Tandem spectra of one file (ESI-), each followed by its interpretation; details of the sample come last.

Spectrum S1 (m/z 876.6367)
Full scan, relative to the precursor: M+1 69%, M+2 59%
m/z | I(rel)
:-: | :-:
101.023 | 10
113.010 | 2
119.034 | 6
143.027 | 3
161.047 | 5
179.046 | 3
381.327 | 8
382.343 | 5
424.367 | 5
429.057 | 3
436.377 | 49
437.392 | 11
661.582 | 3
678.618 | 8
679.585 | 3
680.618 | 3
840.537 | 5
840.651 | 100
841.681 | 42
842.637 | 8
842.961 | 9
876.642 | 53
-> Tentatively the lipid HexCer 42:2;O4 (C48H91NO10, [M+Cl]-). A better scan would help confirm this. (p = 0.90). Elutes at 292 s. Collision energy 20.

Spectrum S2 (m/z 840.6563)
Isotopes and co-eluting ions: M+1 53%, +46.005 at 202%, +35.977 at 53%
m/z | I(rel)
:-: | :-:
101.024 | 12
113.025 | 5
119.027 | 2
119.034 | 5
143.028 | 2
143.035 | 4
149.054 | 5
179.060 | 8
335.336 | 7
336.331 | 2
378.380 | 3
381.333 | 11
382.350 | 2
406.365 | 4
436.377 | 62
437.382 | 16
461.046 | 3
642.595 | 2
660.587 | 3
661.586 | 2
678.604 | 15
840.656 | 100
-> Neutral losses: C6H10O5 to 678.604. Tentatively the lipid HexCer 42:2;O4 (C48H91NO10, [M-H]-). This ion alone may not settle the call. (p = 0.50). Elutes at 293 s. Collision energy 20.

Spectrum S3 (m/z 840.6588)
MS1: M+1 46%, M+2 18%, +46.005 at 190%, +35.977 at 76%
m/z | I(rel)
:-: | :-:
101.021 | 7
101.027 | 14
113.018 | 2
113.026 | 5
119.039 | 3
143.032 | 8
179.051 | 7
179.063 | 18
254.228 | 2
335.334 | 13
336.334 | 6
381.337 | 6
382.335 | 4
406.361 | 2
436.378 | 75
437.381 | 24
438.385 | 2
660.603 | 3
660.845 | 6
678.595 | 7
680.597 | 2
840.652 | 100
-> Tentatively the lipid HexCer 42:2;O4 (C48H91NO10, [M-H]-). This ion alone may not settle the call. (p = 0.50). Elutes at 293 s. Collision energy 20.

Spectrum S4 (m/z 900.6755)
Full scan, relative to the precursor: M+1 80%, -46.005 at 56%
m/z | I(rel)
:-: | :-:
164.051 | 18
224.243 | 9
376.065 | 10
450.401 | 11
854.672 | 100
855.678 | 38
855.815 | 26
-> Neutral losses: CH2O2 to 854.672. Tentative composition C50H95NO10P-. Elutes at 303 s. Collision energy 20.

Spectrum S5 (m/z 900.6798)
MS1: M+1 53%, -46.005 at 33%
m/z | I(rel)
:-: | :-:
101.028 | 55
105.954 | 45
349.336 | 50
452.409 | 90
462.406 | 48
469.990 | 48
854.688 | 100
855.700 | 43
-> Tentative composition C50H95NO10P-. A better scan would help confirm this. (p = 0.70). Elutes at 302 s. Collision energy 20.

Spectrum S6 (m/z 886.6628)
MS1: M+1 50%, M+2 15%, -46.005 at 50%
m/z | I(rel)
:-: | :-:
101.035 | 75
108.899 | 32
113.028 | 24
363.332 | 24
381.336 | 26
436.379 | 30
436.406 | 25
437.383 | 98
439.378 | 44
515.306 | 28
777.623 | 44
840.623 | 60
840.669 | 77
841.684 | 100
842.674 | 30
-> Neutral losses: CO2 to 842.674, C2H6O to 840.623. The ion is C49H92NO12-. A better scan would help confirm this. (p = 0.98). Elutes at 292 s. Collision energy 20.

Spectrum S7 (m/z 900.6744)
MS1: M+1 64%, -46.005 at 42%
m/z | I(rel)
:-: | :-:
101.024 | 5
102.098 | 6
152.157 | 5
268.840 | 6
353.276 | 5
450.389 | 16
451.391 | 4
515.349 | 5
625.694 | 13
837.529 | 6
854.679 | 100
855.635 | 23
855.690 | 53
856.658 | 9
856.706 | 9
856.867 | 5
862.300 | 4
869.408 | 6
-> Tentative composition C50H95NO10P-. A better scan would help confirm this. Elutes at 304 s. Collision energy 20.

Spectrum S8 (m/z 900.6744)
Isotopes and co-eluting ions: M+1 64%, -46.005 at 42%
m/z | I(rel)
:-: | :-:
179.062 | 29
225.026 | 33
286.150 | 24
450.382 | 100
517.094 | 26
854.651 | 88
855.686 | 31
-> Tentative composition C50H95NO10P-. A better scan would help confirm this. Elutes at 304 s. Collision energy 20.

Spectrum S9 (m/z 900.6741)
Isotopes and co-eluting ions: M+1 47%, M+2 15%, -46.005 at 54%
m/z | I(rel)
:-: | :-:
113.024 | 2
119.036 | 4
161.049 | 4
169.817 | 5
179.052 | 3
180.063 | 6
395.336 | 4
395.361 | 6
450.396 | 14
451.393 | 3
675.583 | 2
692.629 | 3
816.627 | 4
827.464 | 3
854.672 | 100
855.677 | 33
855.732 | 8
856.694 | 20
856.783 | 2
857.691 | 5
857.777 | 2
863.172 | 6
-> Neutral losses: CH2O2 to 854.672. Main product ions: 816.627 C49H87NO6P-, 450.396 C28H52NO3-, 119.036 C4H7O4-. Tentative composition C50H95NO10P-. Elutes at 304 s. Collision energy 20.

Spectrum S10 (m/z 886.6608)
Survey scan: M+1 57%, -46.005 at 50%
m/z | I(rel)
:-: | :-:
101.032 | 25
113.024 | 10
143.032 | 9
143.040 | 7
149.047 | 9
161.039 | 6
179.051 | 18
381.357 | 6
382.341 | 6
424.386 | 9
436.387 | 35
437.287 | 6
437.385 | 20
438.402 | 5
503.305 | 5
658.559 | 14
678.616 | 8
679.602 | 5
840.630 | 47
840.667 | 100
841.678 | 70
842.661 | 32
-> The ion is C49H92NO12-. A better scan would help confirm this. Elutes at 291 s. Collision energy 20.

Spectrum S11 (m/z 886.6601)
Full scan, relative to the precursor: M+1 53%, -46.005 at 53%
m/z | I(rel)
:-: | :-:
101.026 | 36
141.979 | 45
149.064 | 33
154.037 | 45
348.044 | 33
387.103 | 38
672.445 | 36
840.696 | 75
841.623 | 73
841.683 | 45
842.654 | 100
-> The ion is C49H92NO12-. A better scan would help confirm this. (p = 0.97). Elutes at 294 s. Collision energy 20.

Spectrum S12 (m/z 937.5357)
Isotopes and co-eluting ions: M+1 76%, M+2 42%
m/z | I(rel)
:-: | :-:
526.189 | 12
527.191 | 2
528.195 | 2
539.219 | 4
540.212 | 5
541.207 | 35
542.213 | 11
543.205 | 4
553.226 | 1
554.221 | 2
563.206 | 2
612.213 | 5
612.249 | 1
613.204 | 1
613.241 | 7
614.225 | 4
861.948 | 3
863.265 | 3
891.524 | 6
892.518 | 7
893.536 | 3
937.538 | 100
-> Neutral losses: CH3NO to 892.518, CH2O2 to 891.524. Elutes at 316 s. Collision energy 20.

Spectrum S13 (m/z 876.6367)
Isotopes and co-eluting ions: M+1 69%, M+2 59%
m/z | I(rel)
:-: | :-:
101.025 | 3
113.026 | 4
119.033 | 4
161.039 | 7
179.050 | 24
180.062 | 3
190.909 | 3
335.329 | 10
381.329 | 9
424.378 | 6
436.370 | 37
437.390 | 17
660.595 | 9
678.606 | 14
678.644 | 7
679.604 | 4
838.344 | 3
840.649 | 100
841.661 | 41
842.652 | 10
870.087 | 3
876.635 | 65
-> Tentatively the lipid HexCer 42:2;O4 (C48H91NO10, [M+Cl]-). A better scan would help confirm this. (p = 0.90). Elutes at 293 s. Collision energy 20.

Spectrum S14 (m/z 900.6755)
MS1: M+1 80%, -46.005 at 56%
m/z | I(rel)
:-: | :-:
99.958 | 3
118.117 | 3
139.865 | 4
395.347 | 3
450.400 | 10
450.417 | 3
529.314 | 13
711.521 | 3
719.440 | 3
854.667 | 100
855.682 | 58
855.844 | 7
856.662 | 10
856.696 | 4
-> Neutral losses: CH2O2 to 854.667. Tentative composition C50H95NO10P-. (p = 0.69). Elutes at 303 s. Collision energy 20.

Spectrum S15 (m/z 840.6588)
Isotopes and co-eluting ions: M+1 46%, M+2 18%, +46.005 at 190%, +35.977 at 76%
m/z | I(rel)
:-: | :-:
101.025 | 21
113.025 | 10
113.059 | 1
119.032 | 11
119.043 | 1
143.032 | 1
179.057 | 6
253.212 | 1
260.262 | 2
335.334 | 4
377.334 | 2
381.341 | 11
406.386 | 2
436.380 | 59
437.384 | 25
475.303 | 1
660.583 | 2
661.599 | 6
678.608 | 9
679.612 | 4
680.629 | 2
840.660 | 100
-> Neutral losses: C6H10O5 to 678.608. Tentatively the lipid HexCer 42:2;O4 (C48H91NO10, [M-H]-). (p = 0.70). Elutes at 294 s. Collision energy 20.

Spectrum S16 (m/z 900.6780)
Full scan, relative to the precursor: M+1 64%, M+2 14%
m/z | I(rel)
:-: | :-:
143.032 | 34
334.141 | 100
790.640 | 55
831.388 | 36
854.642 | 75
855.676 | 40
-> Tentative composition C50H95NO10P-. A better scan would help confirm this. (p = 0.78). Elutes at 305 s. Collision energy 20.

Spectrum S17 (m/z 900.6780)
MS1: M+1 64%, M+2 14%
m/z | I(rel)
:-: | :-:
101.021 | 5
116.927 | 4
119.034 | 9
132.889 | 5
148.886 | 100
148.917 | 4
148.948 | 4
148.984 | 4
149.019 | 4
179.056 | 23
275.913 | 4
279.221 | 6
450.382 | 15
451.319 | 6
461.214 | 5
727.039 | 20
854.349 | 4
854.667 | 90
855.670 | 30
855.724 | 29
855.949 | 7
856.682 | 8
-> Neutral losses: CH2O2 to 854.667. Tentative composition C50H94NO12-. Some main peaks are unassigned, so the spectrum may be mixed. Elutes at 305 s. Collision energy 20.

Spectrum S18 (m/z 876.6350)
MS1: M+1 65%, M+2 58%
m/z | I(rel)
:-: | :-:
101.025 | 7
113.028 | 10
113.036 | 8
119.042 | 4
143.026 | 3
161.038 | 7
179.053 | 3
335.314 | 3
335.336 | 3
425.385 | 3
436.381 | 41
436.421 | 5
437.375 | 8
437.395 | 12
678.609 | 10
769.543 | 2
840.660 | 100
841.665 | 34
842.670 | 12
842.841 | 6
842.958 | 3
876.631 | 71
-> Neutral losses: HCl to 840.660. Tentatively the lipid HexCer 42:2;O4 (C48H91NO10, [M+Cl]-). (p = 0.92). Elutes at 291 s. Collision energy 20.

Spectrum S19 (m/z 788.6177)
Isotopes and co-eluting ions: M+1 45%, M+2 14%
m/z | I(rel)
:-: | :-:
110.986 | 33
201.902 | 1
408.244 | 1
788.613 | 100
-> Tentative composition C44H87NO8P-. (p = 0.51). Elutes at 296 s. Collision energy 20.

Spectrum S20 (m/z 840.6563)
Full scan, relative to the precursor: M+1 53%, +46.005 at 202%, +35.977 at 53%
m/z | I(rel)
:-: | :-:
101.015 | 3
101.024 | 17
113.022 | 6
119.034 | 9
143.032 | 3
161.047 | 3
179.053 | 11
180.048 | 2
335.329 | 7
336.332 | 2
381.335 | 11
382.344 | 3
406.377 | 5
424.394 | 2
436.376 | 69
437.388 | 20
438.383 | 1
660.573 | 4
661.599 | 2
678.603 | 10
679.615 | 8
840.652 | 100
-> Neutral losses: C6H10O5 to 678.603. Likely the lipid HexCer 42:2;O4 (C48H91NO10, [M-H]-). (p = 0.70). Elutes at 292 s. Collision energy 20.

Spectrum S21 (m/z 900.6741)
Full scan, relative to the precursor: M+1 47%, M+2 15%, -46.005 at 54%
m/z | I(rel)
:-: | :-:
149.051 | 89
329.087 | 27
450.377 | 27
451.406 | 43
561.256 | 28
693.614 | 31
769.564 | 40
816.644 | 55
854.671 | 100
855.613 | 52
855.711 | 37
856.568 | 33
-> Neutral losses: C2H7N to 855.613, CH2O2 to 854.671. Tentative composition C50H95NO10P-. (p = 0.79). Elutes at 304 s. Collision energy 20.

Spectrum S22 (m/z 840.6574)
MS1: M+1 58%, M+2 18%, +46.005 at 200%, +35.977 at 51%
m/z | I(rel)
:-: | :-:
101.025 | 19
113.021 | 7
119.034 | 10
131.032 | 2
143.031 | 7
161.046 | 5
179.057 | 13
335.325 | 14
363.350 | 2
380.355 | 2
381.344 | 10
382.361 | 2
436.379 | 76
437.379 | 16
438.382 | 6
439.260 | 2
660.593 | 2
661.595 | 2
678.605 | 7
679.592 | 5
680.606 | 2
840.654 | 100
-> Fragments: 436.379 C27H50NO3-, 101.025 C4H5O3-. Likely the lipid HexCer 42:2;O4 (C48H91NO10, [M-H]-). (p = 0.70). Elutes at 291 s. Collision energy 20.

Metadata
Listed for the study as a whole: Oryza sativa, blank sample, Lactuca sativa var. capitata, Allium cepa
MS platform: Waters Xevo G2 Q-Tof
Sample metadata: tissue: rhizome; organism: Eutrema japonicum
Dataset: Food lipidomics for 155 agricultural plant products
